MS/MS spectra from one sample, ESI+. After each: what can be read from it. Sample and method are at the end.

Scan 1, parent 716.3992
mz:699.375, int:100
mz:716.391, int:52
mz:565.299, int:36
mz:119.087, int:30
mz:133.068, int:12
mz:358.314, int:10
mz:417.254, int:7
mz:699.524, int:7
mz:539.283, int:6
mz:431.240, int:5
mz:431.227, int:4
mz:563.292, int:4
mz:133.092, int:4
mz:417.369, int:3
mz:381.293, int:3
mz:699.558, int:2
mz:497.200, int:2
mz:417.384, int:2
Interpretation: Formula candidates: C31H62N3O13S+, score 0.10. Neutral losses: NH3 to 699.375. Fragments with one fitting formula: 119.087 C9H11+. It comes off at 4.3 min.

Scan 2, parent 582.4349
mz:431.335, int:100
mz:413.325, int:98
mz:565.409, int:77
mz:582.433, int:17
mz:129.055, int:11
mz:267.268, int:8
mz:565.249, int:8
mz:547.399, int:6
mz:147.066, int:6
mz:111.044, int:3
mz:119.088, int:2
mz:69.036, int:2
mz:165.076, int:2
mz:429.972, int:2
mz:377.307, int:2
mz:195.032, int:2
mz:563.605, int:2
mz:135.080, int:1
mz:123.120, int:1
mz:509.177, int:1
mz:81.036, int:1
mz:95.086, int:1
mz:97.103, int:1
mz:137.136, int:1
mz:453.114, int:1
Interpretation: Tentative composition C33H60NO7+. Estimated probability 0.64. It comes off at 4.8 min.
Annotated peaks: 129.055 C6H9O3+ | 147.066 C6H11O4+ | 267.268 C18H35O+ | 413.325 C24H45O5+ | 547.399 C33H55O6+ (loss of H2O + NH3) | 565.409 C33H57O7+ (loss of NH3) | 582.433 C33H60NO7+ (precursor)

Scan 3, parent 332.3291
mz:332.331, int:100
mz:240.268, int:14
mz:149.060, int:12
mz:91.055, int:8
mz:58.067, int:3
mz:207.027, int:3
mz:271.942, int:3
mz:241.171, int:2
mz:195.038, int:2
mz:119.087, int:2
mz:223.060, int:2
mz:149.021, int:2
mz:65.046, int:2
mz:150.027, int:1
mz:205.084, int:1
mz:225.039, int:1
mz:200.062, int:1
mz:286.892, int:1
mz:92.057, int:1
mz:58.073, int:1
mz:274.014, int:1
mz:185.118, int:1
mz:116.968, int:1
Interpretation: Ion formula C23H42N+; adduct and structure open. This scan alone may not settle the call. It comes off at 4.4 min.

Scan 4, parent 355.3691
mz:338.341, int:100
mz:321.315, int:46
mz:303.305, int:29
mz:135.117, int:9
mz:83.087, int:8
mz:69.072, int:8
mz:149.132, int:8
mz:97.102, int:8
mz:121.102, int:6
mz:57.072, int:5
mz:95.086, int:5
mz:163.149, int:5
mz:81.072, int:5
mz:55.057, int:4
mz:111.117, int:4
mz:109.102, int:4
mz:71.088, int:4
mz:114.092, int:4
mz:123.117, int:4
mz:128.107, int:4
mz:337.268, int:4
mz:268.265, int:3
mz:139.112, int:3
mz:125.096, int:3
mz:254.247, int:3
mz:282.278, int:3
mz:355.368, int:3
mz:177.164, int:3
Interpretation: Tentative composition C22H47N2O+. Estimated probability 0.81. It comes off at 4.6 min.
Annotated peaks: 95.086 C7H11+ | 97.102 C7H13+ | 121.102 C9H13+ | 135.117 C10H15+ | 149.132 C11H17+ | 163.149 C12H19+ | 338.341 C22H44NO+ (loss of NH3) | 355.368 C22H47N2O+ (precursor)

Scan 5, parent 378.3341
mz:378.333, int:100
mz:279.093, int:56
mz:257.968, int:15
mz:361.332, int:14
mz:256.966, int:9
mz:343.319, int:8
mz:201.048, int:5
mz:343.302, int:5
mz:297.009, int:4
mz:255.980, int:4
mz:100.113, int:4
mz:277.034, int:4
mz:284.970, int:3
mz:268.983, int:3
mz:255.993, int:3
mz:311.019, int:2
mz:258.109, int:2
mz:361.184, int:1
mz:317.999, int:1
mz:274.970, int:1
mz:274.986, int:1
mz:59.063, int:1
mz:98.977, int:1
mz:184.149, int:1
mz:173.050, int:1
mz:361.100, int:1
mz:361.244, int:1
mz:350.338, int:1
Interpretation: Ion formula C22H45NNaO2+; adduct and structure open. Another ion of the same compound would help confirm this. It comes off at 4.3 min.

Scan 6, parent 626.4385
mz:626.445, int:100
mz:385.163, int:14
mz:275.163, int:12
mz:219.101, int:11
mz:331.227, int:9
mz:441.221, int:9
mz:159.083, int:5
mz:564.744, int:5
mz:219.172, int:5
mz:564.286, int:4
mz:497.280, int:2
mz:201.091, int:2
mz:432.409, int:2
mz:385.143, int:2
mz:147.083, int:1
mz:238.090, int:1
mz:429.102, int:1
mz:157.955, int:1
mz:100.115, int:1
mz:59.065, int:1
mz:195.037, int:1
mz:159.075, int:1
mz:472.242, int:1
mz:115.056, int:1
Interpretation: Tentative composition C38H60NO6+. This scan alone may not settle the call. It comes off at 4.4 min.

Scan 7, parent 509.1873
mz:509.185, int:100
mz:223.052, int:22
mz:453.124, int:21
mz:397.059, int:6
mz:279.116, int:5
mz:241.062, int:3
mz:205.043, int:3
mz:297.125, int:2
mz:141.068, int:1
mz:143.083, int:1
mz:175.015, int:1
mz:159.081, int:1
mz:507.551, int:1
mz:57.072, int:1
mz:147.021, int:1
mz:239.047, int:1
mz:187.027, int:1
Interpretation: Likely metal adduct ion. Estimated probability 0.66. It comes off at 4.8 min.

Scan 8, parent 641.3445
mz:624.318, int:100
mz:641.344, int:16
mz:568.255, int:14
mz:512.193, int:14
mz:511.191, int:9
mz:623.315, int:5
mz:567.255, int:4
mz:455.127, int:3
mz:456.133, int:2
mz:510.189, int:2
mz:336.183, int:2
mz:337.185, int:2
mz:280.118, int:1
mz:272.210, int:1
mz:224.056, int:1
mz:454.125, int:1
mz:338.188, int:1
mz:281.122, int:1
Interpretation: Formula candidates: C39H46N4NaO3+, score 0.16; C39H44F3N4O+, score 0.11. Neutral losses: NH3 to 624.318. It comes off at 4.9 min.

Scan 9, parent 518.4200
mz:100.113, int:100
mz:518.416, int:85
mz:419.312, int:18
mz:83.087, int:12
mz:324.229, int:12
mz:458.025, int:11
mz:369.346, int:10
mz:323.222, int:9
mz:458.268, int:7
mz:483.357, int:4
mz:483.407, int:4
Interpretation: Formula candidates: C32H56NO4+, score 0.39. Fragments with one fitting formula: 100.113 C6H14N+. It comes off at 5.0 min.

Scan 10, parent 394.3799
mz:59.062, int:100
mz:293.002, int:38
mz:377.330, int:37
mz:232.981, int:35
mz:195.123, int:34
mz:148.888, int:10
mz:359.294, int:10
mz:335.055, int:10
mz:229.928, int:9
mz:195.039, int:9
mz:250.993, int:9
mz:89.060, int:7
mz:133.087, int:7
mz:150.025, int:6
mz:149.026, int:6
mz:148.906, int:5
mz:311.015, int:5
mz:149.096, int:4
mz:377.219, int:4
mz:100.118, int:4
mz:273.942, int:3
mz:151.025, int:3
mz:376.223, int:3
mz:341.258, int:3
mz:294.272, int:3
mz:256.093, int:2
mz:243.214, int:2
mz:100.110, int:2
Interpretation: Fragments with one fitting formula: 133.087 C6H13O3+, 89.060 C4H9O2+. It comes off at 4.4 min.

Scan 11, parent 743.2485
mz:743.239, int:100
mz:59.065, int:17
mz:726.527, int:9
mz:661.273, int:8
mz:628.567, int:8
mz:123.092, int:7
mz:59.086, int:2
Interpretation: Fragments with one fitting formula: 123.092 C7H11N2+, 59.086 C4H11+. It comes off at 4.8 min.

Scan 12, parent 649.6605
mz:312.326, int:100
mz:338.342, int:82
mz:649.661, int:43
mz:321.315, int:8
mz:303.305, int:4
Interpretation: Tentative composition C42H85N2O2+. Estimated probability 0.62. It comes off at 4.6 min.
Annotated peaks: 312.326 C20H42NO+ | 321.315 C22H41O+ | 338.342 C22H44NO+ | 649.661 C42H85N2O2+ (precursor)

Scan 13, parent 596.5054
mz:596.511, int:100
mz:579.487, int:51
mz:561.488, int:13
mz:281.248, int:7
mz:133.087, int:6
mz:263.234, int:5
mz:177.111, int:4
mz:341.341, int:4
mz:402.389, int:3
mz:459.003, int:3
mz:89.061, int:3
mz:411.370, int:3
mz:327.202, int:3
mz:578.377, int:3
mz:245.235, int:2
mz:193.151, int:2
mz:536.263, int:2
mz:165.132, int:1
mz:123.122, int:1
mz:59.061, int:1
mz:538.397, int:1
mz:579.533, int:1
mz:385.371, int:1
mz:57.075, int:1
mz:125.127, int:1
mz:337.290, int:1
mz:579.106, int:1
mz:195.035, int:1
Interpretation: Fragments with one fitting formula: 133.087 C6H13O3+, 89.061 C4H9O2+. It comes off at 4.4 min.

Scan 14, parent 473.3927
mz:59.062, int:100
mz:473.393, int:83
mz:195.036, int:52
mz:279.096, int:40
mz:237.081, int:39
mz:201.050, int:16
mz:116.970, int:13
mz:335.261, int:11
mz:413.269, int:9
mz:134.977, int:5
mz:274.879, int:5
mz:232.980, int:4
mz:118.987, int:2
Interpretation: Tentative composition C26H53N2O5+. Another ion of the same compound would help confirm this. Much of the strong signal is not assigned to this ion. It comes off at 4.5 min.

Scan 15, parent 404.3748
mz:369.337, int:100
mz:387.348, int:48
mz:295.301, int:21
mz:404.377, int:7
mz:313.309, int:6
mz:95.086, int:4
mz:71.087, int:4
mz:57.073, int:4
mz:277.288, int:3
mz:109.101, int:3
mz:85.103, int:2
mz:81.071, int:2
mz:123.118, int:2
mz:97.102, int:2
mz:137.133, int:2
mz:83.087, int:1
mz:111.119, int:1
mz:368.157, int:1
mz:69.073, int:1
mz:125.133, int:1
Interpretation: Tentatively the lipid MG 20:0 (C23H46O4, [M+NH4]+). Estimated probability 0.52. It comes off at 4.8 min.
Annotated peaks: 295.301 C20H39O+ | 369.337 C23H45O3+ (loss of H2O + NH3) | 387.348 C23H47O4+ (loss of NH3) | 404.377 C23H50NO4+ (precursor)

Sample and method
Source: Mus musculus
Sample: genotype: db/+ heterozygote; material: sciatic nerve; method: QTOF positive mode; strain: BL6 (C57BL/6J); time: 36 weeks of age; treatment: high-fat diet (54% kcal lard)
Data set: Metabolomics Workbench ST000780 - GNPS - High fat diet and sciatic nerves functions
